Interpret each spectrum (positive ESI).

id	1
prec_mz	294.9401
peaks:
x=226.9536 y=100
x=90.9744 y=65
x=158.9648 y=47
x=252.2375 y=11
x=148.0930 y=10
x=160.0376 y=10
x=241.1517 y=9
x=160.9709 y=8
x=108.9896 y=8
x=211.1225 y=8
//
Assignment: Reads as inorganic or metal-containing ion. Retention time: 14.5 min.

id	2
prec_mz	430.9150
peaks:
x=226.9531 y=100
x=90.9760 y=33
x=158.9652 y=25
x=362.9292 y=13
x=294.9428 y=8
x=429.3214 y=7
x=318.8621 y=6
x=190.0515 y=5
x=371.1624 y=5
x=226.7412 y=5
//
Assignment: Reads as inorganic or metal-containing ion. Retention time: 14.5 min.

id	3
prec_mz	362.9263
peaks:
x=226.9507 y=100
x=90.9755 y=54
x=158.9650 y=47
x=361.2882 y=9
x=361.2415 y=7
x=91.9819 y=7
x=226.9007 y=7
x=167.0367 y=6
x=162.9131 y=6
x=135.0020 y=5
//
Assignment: Reads as inorganic or metal-containing ion. Retention time: 14.6 min.

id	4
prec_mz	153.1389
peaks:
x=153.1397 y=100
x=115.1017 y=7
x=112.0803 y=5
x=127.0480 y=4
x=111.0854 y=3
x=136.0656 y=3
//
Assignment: Ion formula C9H17N2+; adduct and structure open. A better scan would help confirm this. Retention time: 14.6 min.

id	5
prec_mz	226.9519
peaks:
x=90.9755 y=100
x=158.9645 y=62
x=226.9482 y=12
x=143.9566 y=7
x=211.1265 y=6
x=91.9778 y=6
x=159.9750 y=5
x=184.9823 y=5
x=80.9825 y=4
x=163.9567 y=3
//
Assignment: Likely salt cluster ion: C3HO4F3Na3+. Retention time: 14.6 min.

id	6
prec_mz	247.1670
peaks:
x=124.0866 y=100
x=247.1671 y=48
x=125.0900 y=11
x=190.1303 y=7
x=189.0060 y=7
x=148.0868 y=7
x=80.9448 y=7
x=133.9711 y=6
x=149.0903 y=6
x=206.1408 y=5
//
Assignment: Tentative composition C12H19N6+. A better scan would help confirm this. Retention time: 14.6 min.
Annotated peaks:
247.1671 C12H19N6+ precursor
206.1408 C10H16N5+ loss of C2H3N
148.0868 C8H10N3+ loss of C4H9N3
124.0866 C6H10N3+

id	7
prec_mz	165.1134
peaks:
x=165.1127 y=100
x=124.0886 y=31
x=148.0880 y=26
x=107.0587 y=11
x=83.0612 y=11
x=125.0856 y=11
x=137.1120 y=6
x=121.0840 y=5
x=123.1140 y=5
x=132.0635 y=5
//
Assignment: Ion formula C8H13N4+; adduct and structure open. A better scan would help confirm this. Retention time: 14.6 min.

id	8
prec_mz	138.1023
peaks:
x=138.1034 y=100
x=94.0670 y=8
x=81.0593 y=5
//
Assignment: Ion formula C7H12N3+; adduct and structure open. A better scan would help confirm this. Retention time: 14.6 min.

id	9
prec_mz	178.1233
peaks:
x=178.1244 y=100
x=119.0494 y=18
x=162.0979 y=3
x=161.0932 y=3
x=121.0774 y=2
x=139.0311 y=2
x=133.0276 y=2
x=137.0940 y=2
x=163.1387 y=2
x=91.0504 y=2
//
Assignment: Tentative composition C11H16NO+. Retention time: 14.6 min.
Annotated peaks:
178.1244 C11H16NO+ precursor
119.0494 C8H7O+ loss of C3H9N

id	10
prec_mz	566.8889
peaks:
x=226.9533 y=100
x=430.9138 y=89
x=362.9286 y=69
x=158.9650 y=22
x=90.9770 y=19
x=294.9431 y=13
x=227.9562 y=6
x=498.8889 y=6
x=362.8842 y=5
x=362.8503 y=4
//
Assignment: Reads as inorganic or metal-containing ion. Retention time: 14.6 min.

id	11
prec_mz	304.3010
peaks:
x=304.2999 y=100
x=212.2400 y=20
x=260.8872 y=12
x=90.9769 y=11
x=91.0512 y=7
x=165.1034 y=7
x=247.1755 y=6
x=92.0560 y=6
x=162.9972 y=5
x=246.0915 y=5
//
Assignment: Tentative composition C21H38N+. Retention time: 14.6 min.

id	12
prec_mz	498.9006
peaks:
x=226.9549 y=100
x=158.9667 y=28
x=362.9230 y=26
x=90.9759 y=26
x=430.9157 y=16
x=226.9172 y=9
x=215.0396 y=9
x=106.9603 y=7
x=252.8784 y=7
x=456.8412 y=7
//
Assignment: Reads as inorganic or metal-containing ion. Retention time: 14.7 min.

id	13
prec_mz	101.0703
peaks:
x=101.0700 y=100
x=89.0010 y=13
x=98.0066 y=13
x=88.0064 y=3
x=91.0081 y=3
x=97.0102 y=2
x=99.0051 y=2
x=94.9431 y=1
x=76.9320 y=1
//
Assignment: Tentative composition C4H9N2O+. A better scan would help confirm this. Retention time: 14.7 min.

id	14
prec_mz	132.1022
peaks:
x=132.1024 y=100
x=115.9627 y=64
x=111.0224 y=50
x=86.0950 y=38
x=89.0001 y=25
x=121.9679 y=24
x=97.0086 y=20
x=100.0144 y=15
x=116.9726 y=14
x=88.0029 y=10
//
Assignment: Tentative composition C6H14NO2+. Much of the strong signal is not assigned to this ion. Retention time: 14.7 min.

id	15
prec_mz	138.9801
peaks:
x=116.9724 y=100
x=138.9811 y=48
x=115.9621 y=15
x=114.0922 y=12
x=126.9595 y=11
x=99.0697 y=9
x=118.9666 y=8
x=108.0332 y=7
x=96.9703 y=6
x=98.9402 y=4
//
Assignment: Reads as inorganic or metal-containing ion. Retention time: 14.7 min.

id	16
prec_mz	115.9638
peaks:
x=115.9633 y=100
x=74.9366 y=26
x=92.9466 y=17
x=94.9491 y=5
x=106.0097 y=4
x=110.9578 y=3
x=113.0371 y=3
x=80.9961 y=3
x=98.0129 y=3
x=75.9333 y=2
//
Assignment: Reads as inorganic or metal-containing ion. Retention time: 14.7 min.

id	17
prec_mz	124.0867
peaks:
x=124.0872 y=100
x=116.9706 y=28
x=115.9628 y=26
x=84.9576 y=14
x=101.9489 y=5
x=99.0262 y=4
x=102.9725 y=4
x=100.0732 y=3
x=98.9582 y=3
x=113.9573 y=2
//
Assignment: Ion C6H10N3+, likely [M+H]+ of C6H9N3; structure open. Retention time: 14.7 min.

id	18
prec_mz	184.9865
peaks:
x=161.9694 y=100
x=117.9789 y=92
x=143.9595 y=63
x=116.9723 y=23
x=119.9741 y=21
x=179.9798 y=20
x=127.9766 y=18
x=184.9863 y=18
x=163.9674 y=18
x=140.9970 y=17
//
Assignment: Reads as inorganic or metal-containing ion. Retention time: 14.7 min.

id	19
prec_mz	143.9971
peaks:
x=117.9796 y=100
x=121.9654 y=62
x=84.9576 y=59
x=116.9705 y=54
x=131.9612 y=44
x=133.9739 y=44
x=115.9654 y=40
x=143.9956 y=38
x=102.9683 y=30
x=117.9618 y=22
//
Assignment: Reads as inorganic or metal-containing ion. Retention time: 14.7 min.

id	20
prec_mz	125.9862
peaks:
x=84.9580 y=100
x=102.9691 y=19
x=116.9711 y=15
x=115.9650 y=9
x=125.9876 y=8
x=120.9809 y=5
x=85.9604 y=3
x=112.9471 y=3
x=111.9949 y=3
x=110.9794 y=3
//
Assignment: Reads as inorganic or metal-containing ion. Retention time: 14.8 min.

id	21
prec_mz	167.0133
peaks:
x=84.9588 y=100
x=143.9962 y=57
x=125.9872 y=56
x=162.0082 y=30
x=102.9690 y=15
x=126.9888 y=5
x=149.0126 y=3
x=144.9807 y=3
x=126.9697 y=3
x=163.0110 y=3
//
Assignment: Likely manganese adduct ion: MnC6H10NO+. Retention time: 14.8 min.

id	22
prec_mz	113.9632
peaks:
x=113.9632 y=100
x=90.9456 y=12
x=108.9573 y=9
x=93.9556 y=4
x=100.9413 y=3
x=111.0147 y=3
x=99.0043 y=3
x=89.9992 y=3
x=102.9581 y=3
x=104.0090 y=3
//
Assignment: Likely iron adduct ion: FeC2H4NO+. A better scan would help confirm this. Retention time: 14.8 min.

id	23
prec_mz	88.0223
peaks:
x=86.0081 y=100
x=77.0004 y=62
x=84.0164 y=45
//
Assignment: Ion formula C3H6NS+; adduct and structure open. A better scan would help confirm this. Retention time: 14.8 min.

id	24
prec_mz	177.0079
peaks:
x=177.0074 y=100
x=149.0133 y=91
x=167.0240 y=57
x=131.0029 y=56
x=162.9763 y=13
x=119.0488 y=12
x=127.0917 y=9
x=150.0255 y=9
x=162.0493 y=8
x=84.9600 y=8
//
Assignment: Reads as metal adduct ion. A better scan would help confirm this. Retention time: 14.8 min.

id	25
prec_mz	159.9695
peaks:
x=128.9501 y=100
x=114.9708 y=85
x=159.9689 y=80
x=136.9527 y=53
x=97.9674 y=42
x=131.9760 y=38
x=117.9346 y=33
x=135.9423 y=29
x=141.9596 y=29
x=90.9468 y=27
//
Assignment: Reads as inorganic or metal-containing ion. Retention time: 14.8 min.

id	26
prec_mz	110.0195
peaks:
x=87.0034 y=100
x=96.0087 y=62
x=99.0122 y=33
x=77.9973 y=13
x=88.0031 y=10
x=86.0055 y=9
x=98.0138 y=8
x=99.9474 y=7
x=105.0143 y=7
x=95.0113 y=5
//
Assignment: Likely magnesium adduct ion: MgC2H7O2Na+. Retention time: 14.9 min.

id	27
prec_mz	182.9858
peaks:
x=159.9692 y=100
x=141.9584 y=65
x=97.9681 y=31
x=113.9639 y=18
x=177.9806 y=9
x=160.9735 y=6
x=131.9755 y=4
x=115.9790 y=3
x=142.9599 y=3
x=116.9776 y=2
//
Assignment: Reads as inorganic or metal-containing ion. Retention time: 14.9 min.

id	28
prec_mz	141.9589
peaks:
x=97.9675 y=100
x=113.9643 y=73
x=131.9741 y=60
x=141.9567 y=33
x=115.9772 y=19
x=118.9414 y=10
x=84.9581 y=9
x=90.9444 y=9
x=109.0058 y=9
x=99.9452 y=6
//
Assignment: Reads as inorganic or metal-containing ion. Retention time: 14.9 min.

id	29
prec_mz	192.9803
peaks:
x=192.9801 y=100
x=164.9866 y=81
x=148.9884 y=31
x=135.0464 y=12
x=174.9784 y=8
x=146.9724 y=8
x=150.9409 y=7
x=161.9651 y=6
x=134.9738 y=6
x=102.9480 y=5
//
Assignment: Reads as inorganic or metal-containing ion. A better scan would help confirm this. Retention time: 14.9 min.

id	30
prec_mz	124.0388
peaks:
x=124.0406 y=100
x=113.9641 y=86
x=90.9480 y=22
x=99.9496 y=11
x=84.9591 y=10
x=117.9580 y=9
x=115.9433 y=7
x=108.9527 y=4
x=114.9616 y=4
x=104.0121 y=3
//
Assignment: Reads as inorganic or metal-containing ion. Retention time: 14.9 min.

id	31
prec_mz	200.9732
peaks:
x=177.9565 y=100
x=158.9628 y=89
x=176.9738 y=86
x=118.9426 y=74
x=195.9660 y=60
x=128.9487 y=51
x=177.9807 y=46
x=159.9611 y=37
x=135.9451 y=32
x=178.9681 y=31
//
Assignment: Reads as inorganic or metal-containing ion. Retention time: 14.9 min.

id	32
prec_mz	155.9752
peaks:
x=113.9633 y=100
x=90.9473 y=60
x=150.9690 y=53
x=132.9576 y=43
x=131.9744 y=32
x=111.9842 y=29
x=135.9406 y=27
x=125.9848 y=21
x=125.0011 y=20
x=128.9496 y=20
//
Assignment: Reads as inorganic or metal-containing ion. A better scan would help confirm this. Retention time: 15.0 min.

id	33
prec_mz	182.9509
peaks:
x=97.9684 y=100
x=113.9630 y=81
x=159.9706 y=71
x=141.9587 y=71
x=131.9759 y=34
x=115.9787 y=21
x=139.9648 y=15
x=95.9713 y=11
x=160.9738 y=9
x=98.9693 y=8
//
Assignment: Reads as inorganic or metal-containing ion. Retention time: 15.0 min.

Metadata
Mass spectrometer: maXis
Run type: blank
Title: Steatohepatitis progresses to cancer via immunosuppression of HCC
Tags: HCC, NAFLD, NASH
